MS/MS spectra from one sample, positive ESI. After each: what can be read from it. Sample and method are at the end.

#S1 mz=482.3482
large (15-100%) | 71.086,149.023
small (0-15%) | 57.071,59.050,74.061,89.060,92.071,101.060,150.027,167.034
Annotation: By mass alone: 101.060 C5H9O2+, 92.071 C3H10NO2+, 74.061 C3H8NO+, 71.086 C5H11+, 57.071 C4H9+. Observed at 4008 s.

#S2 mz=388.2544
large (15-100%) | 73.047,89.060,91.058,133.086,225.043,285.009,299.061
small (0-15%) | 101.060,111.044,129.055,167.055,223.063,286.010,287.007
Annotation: By mass alone: 111.044 C6H7O2+, 89.060 C4H9O2+. Commonly read as 89.060 (polyethylene glycol unit), though other structures fit. Observed at 4009 s.

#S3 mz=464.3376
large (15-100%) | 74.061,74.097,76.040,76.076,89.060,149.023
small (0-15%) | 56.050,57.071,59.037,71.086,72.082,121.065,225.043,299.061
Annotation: By mass alone: 121.065 C8H9O+, 89.060 C4H9O2+, 76.076 C3H10NO+, 76.040 C2H6NO2+, 74.097 C4H12N+, 74.061 C3H8NO+, 72.082 C4H10N+, 71.086 C5H11+, 57.071 C4H9+. Commonly read as 89.060 (polyethylene glycol unit), though other structures fit. Observed at 4007 s.

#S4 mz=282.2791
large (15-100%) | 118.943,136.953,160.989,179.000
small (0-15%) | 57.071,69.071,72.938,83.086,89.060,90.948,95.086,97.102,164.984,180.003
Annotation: By mass alone: 97.102 C7H13+, 95.086 C7H11+, 83.086 C6H11+, 69.071 C5H9+. Observed at 4012 s.

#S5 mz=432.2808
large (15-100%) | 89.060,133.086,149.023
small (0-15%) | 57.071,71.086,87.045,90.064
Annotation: By mass alone: 89.060 C4H9O2+, 87.045 C4H7O2+, 71.086 C5H11+, 57.071 C4H9+. Commonly read as 89.060 (polyethylene glycol unit), though other structures fit. Observed at 4008 s.

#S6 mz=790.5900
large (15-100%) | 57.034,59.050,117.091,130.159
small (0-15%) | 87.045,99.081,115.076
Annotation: By mass alone: 130.159 C8H20N+, 117.091 C6H13O2+, 115.076 C6H11O2+, 99.081 C6H11O+, 87.045 C4H7O2+, 59.050 C3H7O+, 57.034 C3H5O+. Observed at 4008 s.

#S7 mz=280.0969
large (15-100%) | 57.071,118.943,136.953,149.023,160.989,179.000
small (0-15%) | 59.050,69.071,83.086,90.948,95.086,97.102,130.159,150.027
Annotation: By mass alone: 97.102 C7H13+, 83.086 C6H11+, 69.071 C5H9+, 59.050 C3H7O+, 57.071 C4H9+. Observed at 4007 s.

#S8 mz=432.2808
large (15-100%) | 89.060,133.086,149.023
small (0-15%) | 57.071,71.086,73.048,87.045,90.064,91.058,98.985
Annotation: By mass alone: 89.060 C4H9O2+, 87.045 C4H7O2+, 71.086 C5H11+, 57.071 C4H9+. Commonly read as 89.060 (polyethylene glycol unit), though other structures fit. Observed at 4018 s.

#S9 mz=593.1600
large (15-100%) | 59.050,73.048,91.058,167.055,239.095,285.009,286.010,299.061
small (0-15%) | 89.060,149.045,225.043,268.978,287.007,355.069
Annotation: Likely siloxane background ion. Observed at 4009 s.

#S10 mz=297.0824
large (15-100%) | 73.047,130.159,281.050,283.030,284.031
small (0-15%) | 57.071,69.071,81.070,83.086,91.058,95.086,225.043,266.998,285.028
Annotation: By mass alone: 95.086 C7H11+, 83.086 C6H11+, 81.070 C6H9+, 69.071 C5H9+, 57.071 C4H9+. Observed at 4019 s.

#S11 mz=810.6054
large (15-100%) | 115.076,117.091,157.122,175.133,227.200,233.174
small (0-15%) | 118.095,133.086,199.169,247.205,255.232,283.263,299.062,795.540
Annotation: By mass alone: 117.091 C6H13O2+, 115.076 C6H11O2+. Observed at 4011 s.

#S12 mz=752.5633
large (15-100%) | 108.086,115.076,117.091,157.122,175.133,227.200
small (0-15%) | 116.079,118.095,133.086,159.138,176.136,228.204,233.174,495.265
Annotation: By mass alone: 117.091 C6H13O2+, 115.076 C6H11O2+. Observed at 4016 s.

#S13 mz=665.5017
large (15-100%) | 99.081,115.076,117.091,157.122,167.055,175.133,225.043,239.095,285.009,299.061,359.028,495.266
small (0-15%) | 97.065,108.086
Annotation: By mass alone: 117.091 C6H13O2+, 115.076 C6H11O2+, 99.081 C6H11O+, 97.065 C6H9O+. Observed at 4017 s.

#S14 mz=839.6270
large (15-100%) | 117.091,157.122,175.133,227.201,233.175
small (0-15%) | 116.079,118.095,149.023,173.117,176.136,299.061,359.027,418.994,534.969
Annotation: By mass alone: 117.091 C6H13O2+. Observed at 4018 s.

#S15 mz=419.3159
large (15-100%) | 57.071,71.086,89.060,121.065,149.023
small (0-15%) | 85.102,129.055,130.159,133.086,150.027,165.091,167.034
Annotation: By mass alone: 133.086 C6H13O3+, 130.159 C8H20N+, 121.065 C8H9O+, 89.060 C4H9O2+, 85.102 C6H13+, 71.086 C5H11+, 57.071 C4H9+. Commonly read as 89.060 (polyethylene glycol unit), though other structures fit. Observed at 4007 s.

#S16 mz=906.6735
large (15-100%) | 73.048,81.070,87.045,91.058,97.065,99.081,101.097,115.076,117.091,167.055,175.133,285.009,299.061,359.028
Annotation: By mass alone: 117.091 C6H13O2+, 115.076 C6H11O2+, 101.097 C6H13O+, 99.081 C6H11O+, 97.065 C6H9O+, 87.045 C4H7O2+, 81.070 C6H9+. Observed at 4016 s.

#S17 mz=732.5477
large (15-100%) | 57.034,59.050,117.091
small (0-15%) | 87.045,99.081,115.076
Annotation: By mass alone: 117.091 C6H13O2+, 115.076 C6H11O2+, 87.045 C4H7O2+, 59.050 C3H7O+, 57.034 C3H5O+. Observed at 4014 s.

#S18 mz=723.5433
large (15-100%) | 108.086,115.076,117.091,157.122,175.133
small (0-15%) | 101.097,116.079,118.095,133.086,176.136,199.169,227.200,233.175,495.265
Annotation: By mass alone: 117.091 C6H13O2+, 115.076 C6H11O2+, 101.097 C6H13O+. Observed at 4017 s.

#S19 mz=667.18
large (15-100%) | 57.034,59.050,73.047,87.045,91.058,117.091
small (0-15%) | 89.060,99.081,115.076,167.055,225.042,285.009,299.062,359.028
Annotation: By mass alone: 117.091 C6H13O2+, 115.076 C6H11O2+, 99.081 C6H11O+, 89.060 C4H9O2+, 87.045 C4H7O2+, 59.050 C3H7O+, 57.034 C3H5O+. Observed at 4018 s.

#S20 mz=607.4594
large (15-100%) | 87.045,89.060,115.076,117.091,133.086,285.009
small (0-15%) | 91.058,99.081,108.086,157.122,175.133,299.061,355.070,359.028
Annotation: By mass alone: 117.091 C6H13O2+, 115.076 C6H11O2+, 99.081 C6H11O+, 89.060 C4H9O2+, 87.045 C4H7O2+. Commonly read as 89.060 (polyethylene glycol unit), though other structures fit. Observed at 4007 s.

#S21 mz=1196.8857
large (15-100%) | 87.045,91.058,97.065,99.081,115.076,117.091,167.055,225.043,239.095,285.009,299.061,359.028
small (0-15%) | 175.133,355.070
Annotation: Likely siloxane background ion. A better scan would help confirm this. Observed at 4016 s.

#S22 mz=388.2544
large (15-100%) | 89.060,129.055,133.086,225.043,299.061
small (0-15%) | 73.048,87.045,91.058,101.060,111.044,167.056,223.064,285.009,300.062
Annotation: By mass alone: 129.055 C6H9O3+, 111.044 C6H7O2+, 101.060 C5H9O2+, 89.060 C4H9O2+, 87.045 C4H7O2+. Commonly read as 89.060 (polyethylene glycol unit), though other structures fit. Observed at 4019 s.

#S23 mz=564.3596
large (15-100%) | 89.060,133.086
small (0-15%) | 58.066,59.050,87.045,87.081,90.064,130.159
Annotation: By mass alone: 130.159 C8H20N+, 89.060 C4H9O2+, 87.081 C5H11O+, 87.045 C4H7O2+, 59.050 C3H7O+, 58.066 C3H8N+. Commonly read as 89.060 (polyethylene glycol unit), though other structures fit. Observed at 4009 s.

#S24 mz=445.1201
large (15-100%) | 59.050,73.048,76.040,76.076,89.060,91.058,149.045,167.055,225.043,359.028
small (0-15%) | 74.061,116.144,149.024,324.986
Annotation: By mass alone: 116.144 C7H18N+, 89.060 C4H9O2+, 76.076 C3H10NO+, 76.040 C2H6NO2+, 74.061 C3H8NO+, 59.050 C3H7O+. Commonly read as 89.060 (polyethylene glycol unit), though other structures fit. Observed at 4015 s.

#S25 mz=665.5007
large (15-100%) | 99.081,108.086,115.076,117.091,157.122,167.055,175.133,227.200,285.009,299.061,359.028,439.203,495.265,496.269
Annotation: By mass alone: 117.091 C6H13O2+, 115.076 C6H11O2+, 99.081 C6H11O+. Observed at 4006 s.

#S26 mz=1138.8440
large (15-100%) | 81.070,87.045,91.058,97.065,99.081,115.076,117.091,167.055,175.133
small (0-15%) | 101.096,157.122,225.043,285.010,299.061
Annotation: By mass alone: 117.091 C6H13O2+, 115.076 C6H11O2+, 101.096 C6H13O+, 99.081 C6H11O+, 97.065 C6H9O+, 87.045 C4H7O2+, 81.070 C6H9+. Observed at 4016 s.

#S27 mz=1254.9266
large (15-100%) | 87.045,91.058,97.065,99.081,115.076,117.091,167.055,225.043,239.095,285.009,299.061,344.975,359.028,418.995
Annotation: By mass alone: 117.091 C6H13O2+, 115.076 C6H11O2+, 99.081 C6H11O+, 97.065 C6H9O+, 87.045 C4H7O2+. Observed at 4013 s.

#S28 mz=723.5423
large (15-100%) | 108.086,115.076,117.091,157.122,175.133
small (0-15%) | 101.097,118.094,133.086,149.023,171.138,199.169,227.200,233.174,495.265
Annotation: By mass alone: 117.091 C6H13O2+, 115.076 C6H11O2+, 101.097 C6H13O+. Observed at 4006 s.

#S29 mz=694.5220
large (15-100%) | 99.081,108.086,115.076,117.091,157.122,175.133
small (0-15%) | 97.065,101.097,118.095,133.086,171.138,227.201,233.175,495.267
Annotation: By mass alone: 117.091 C6H13O2+, 115.076 C6H11O2+, 101.097 C6H13O+, 99.081 C6H11O+, 97.065 C6H9O+. Observed at 4008 s.

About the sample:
Organism: Theonella swinhoei
Acquired on: Q Exactive
Preparation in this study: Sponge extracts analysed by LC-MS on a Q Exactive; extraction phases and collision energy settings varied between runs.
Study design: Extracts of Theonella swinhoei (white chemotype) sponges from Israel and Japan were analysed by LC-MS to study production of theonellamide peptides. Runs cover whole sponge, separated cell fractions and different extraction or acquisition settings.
Dataset: Theonella swinhoei (white chemotype)
MassIVE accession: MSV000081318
